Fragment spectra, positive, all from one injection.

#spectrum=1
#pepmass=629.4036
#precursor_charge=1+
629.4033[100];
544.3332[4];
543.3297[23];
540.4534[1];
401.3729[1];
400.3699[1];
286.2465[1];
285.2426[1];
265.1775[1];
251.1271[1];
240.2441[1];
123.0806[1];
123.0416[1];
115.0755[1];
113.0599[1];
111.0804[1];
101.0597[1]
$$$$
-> Likely Isofusicomycin A, CCC(=O)C(C)C1OC(O)(C(C)C(=O)OCC(C)C2CCC3(C)CC4C(CO)CC(O)C4C(C)(O)CC=C23)C(C)CC1C (C35H58O8, [M+Na]+). Estimated probability 0.70. Elutes at 401 s.
Chance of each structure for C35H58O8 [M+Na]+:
  Isofusicomycin A, CCC(=O)C(C)C1OC(O)(C(C)C(=O)OCC(C)C2CCC3(C)CC4C(CO)CC(O)C4C(C)(O)CC=C23)C(C)CC1C 70%
  none of these 30%
Annotated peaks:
  629.4033 C35H58NaO8+ precursor
  285.2426 C17H33O3+
  265.1775 C14H26NaO3+
  123.0806 C8H11O+
  123.0416 C5H8NaO2+

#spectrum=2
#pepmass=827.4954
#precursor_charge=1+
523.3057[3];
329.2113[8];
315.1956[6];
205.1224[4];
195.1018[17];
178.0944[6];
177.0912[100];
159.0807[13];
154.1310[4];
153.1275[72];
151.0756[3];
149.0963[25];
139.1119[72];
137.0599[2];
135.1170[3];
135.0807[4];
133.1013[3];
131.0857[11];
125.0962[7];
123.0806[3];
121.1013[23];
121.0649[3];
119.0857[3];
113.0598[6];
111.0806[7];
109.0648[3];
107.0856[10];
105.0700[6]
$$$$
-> Best ion formula, uncertain: C47H71O12+. This ion alone may not settle the call. Estimated probability 0.72. Elutes at 401 s.
Annotated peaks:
  329.2113 C21H29O3+
  315.1956 C20H27O3+
  195.1018 C11H15O3+
  177.0912 C11H13O2+
  159.0807 C11H11O+
  153.1275 C10H17O+
  149.0963 C10H13O+
  139.1119 C9H15O+
  135.0807 C9H11O+
  131.0857 C10H11+
  125.0962 C8H13O+
  121.1013 C9H13+
  113.0598 C6H9O2+
  111.0806 C7H11O+
  107.0856 C8H11+
  105.0700 C8H9+

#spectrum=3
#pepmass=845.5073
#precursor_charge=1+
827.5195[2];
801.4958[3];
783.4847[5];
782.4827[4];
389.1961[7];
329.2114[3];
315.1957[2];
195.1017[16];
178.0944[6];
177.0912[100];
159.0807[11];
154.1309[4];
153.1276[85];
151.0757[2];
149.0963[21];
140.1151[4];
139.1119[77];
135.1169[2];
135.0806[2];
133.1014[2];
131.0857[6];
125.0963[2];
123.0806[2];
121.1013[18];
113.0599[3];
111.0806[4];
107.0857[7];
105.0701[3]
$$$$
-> Best ion formula, uncertain: C47H73O13+. Estimated probability 0.76. Elutes at 401 s.
Annotated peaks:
  389.1961 C22H29O6+
  195.1017 C11H15O3+
  177.0912 C11H13O2+
  159.0807 C11H11O+
  153.1276 C10H17O+
  149.0963 C10H13O+
  139.1119 C9H15O+
  131.0857 C10H11+
  121.1013 C9H13+
  107.0857 C8H11+

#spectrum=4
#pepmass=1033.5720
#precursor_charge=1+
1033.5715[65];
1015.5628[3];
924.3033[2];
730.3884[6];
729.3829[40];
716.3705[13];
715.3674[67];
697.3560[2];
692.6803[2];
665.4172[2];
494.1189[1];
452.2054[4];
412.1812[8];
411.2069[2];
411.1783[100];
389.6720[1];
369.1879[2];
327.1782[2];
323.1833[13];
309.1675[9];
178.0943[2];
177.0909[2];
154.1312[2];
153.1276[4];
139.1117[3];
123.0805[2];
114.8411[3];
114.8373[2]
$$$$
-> [M+Na]+ of C53H86O18; a weak lead is Efomycin G, CCC1C(C)OC(O)(C(C)C(O)C(C)C2OC(=O)C=CC=CC(C)C(C(C)C(O)C(C)C3(O)CC(OC4CC(O)C(O)C(C)O4)C(C)C(C)O3)OC(=O)C=CC=CC2C)CC1OC1CC(O)C(O)C(C)O1 or something close to it. Estimated probability 0.52. Elutes at 401 s.
Chance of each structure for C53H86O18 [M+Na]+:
  Efomycin G, CCC1C(C)OC(O)(C(C)C(O)C(C)C2OC(=O)C=CC=CC(C)C(C(C)C(O)C(C)C3(O)CC(OC4CC(O)C(O)C(C)O4)C(C)C(C)O3)OC(=O)C=CC=CC2C)CC1OC1CC(O)C(O)C(C)O1 18%
  CCC1C(C)OC(O)(C(C)C(O)C(C)C2OC(=O)C=CC=CC(C)C(C(C)C(O)C(C)C3(O)CC(OC4CC(O)C(O)C(C)O4)C(CC)C(C)O3)OC(=O)C=CC=CC2C)CC1OC1CC(O)C(O)CO1 6%
  none of these 76%
Annotated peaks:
  1033.5715 C53H86NaO18+ precursor
  323.1833 C16H28NaO5+
  309.1675 C15H26NaO5+

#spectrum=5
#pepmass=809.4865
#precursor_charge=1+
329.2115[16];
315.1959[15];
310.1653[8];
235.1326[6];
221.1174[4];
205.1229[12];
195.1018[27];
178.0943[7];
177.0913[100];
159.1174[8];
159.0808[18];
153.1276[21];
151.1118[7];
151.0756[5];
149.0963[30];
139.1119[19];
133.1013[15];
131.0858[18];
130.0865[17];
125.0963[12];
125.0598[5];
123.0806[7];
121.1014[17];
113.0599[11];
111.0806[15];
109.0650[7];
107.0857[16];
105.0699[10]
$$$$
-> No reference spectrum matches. Formula: undetermined. Small ions: 159.1174 C12H15+, 153.1276 C10H17O+, 149.0963 C10H13O+, 133.1013 C10H13+, 131.0858 C10H11+, 130.0865 C6H12NO2+, 125.0963 C8H13O+, 123.0806 C8H11O+, 121.1014 C9H13+, 113.0599 C6H9O2+, 111.0806 C7H11O+, 109.0650 C7H9O+, 107.0857 C8H11+, 105.0699 C8H9+. Elutes at 402 s.

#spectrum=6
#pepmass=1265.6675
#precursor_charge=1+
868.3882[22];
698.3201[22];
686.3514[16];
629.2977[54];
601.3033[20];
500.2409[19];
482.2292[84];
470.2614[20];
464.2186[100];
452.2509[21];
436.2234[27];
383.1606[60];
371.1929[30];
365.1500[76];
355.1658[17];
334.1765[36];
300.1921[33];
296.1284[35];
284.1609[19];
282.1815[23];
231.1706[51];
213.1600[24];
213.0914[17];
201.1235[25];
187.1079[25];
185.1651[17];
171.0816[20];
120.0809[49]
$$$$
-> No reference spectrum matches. Formula: undetermined. Small ions: 120.0809 C8H10N+. Commonly read as 120.0809 (phenylalanine immonium), though other structures fit. Elutes at 404 s.

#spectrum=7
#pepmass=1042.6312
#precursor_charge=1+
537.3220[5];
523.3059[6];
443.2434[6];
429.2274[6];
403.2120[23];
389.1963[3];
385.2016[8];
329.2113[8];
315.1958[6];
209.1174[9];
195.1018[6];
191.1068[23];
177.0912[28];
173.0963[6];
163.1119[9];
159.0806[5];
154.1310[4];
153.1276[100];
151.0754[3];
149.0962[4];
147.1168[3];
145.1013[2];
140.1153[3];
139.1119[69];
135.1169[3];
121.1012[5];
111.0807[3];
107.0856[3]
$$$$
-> [M+NH4]+ of C54H88O18; a weak lead is Elaiophylin, CCC1C(C)OC(O)(C(C)C(O)C(C)C2OC(=O)C=CC=CC(C)C(C(C)C(O)C(C)C3(O)CC(OC4CC(O)C(O)C(C)O4)C(CC)C(C)O3)OC(=O)C=CC=CC2C)CC1OC1CC(O)C(O)C(C)O1 or something close to it. Estimated probability 0.66. Elutes at 405 s.
Chance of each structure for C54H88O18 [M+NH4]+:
  Elaiophylin, CCC1C(C)OC(O)(C(C)C(O)C(C)C2OC(=O)C=CC=CC(C)C(C(C)C(O)C(C)C3(O)CC(OC4CC(O)C(O)C(C)O4)C(CC)C(C)O3)OC(=O)C=CC=CC2C)CC1OC1CC(O)C(O)C(C)O1 35%
  CCC1C(C)OC(OC)(C(C)C(O)C(C)C2OC(=O)C=CC=CC(C)C(C(C)C(O)C(C)C3(O)CC(OC4CC(O)C(O)C(C)O4)C(C)C(C)O3)OC(=O)C=CC=CC2C)CC1OC1CC(O)C(O)C(C)O1 (in silico) 6%
  none of these 59%
Annotated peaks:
  443.2434 C26H35O6+
  429.2274 C25H33O6+
  403.2120 C23H31O6+
  385.2016 C23H29O5+
  329.2113 C21H29O3+
  315.1958 C20H27O3+
  209.1174 C12H17O3+
  195.1018 C11H15O3+
  191.1068 C12H15O2+
  177.0912 C11H13O2+
  173.0963 C12H13O+
  163.1119 C11H15O+
  159.0806 C11H11O+
  153.1276 C10H17O+
  139.1119 C9H15O+
  121.1012 C9H13+

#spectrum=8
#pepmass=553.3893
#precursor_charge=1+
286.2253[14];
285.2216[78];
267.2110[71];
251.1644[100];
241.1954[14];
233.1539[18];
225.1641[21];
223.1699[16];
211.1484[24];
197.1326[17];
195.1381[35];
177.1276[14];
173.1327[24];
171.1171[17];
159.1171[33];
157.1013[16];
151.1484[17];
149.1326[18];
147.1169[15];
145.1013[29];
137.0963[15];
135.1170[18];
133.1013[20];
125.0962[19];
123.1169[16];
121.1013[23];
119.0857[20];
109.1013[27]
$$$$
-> Best ion formula, uncertain: C35H53O5+. Estimated probability 0.79. Elutes at 406 s.
Annotated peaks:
  285.2216 C20H29O+
  267.2110 C20H27+
  251.1644 C15H23O3+
  241.1954 C18H25+
  233.1539 C15H21O2+
  225.1641 C17H21+
  223.1699 C14H23O2+
  211.1484 C16H19+
  197.1326 C15H17+
  195.1381 C12H19O2+
  177.1276 C12H17O+
  173.1327 C13H17+
  171.1171 C13H15+
  159.1171 C12H15+
  157.1013 C12H13+
  151.1484 C11H19+
  149.1326 C11H17+
  147.1169 C11H15+
  145.1013 C11H13+
  137.0963 C9H13O+
  135.1170 C10H15+
  133.1013 C10H13+
  125.0962 C8H13O+
  123.1169 C9H15+
  121.1013 C9H13+
  119.0857 C9H11+
  109.1013 C8H13+

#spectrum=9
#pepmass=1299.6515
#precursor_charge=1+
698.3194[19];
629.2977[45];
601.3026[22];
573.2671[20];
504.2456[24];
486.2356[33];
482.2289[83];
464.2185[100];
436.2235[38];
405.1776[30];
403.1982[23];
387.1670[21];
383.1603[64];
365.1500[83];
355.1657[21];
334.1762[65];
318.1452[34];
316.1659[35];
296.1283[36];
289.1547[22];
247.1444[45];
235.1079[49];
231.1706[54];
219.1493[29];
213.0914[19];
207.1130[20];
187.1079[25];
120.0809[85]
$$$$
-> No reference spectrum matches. Formula: undetermined. Small ions: 120.0809 C8H10N+. Commonly read as 120.0809 (phenylalanine immonium), though other structures fit. Elutes at 408 s.

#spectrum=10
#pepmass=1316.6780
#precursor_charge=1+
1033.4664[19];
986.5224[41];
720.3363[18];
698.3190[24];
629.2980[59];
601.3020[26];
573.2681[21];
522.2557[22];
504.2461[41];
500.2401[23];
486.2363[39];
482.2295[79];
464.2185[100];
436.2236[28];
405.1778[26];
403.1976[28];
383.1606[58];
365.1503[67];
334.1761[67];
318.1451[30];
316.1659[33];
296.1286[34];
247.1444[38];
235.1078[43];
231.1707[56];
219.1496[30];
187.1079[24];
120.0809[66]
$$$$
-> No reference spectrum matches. Formula: undetermined. Small ions: 120.0809 C8H10N+. Commonly read as 120.0809 (phenylalanine immonium), though other structures fit. Elutes at 408 s.

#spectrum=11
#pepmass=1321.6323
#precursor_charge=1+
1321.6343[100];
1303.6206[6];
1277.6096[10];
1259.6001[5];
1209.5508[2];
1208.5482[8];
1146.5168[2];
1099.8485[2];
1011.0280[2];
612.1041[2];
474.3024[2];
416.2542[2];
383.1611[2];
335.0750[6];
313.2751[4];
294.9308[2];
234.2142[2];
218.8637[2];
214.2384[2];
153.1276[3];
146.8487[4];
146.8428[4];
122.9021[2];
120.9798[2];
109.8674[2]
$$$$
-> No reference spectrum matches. Formula: undetermined. Losses from the precursor: H2O to 1303.6206. Small ions: 153.1276 C10H17O+. Elutes at 408 s.

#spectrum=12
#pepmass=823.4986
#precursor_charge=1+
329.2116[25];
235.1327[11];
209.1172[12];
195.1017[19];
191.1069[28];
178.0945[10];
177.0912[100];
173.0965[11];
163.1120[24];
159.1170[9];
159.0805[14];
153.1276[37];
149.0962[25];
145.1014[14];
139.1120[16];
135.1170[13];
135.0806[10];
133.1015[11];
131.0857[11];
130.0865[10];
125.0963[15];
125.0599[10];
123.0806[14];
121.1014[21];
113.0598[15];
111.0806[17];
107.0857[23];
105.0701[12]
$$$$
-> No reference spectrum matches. Formula: undetermined. Small ions: 163.1120 C11H15O+, 159.1170 C12H15+, 153.1276 C10H17O+, 145.1014 C11H13+, 139.1120 C9H15O+, 135.1170 C10H15+, 133.1015 C10H13+, 131.0857 C10H11+, 130.0865 C6H12NO2+, 125.0963 C8H13O+, 125.0599 C7H9O2+, 123.0806 C8H11O+, 121.1014 C9H13+, 111.0806 C7H11O+, 107.0857 C8H11+, 105.0701 C8H9+. Elutes at 409 s.

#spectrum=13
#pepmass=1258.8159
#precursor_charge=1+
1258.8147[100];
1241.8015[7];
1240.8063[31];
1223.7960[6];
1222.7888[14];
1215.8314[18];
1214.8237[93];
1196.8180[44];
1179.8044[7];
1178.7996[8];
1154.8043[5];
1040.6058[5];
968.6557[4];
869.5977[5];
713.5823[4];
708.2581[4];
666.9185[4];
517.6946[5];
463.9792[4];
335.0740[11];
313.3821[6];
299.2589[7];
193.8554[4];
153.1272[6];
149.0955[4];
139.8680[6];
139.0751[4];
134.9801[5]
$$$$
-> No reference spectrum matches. Formula: undetermined. Losses from the precursor: H2O to 1240.8063, CO2 to 1214.8237. Elutes at 409 s.

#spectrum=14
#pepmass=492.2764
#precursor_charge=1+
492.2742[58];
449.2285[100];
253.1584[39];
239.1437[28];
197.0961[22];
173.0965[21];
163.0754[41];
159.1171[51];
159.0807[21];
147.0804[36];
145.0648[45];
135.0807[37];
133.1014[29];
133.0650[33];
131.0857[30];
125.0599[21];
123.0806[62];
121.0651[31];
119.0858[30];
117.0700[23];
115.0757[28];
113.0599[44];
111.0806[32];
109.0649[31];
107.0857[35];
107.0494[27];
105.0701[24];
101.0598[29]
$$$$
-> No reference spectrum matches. Formula: undetermined. Small ions: 159.1171 C12H15+, 135.0807 C9H11O+, 133.1014 C10H13+, 131.0857 C10H11+, 125.0599 C7H9O2+, 123.0806 C8H11O+, 121.0651 C8H9O+, 119.0858 C9H11+, 117.0700 C9H9+, 115.0757 C6H11O2+, 113.0599 C6H9O2+, 111.0806 C7H11O+, 107.0857 C8H11+, 107.0494 C7H7O+, 105.0701 C8H9+. Elutes at 410 s.

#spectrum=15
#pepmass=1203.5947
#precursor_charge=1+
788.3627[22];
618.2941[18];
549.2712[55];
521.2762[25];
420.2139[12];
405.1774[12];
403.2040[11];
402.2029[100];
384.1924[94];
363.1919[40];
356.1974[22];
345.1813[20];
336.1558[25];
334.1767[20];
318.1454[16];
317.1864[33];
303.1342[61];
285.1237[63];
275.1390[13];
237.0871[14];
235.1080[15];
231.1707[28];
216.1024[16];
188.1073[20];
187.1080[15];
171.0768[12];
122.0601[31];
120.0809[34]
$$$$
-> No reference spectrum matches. Formula: undetermined. Small ions: 120.0809 C8H10N+. Commonly read as 120.0809 (phenylalanine immonium), though other structures fit. Elutes at 411 s.

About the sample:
Source: Streptomyces sp.
Mass spectrometer: Q Exactive
Study design: Culture extracts of about 100 Streptomyces strains grown on ISP-2 agar medium were profiled by untargeted LC-MS/MS to expand public MS/MS data on actinomycete natural products. The design is a survey of many strains, with no treatment comparison.
Preparation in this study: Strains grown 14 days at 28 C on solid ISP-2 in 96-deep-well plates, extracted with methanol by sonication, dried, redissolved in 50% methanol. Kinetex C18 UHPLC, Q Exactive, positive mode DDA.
Medium: ISP-2 agar
Time: 14 days
Method: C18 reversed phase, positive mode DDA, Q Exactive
Extract: methanol
Material: culture extract
Project: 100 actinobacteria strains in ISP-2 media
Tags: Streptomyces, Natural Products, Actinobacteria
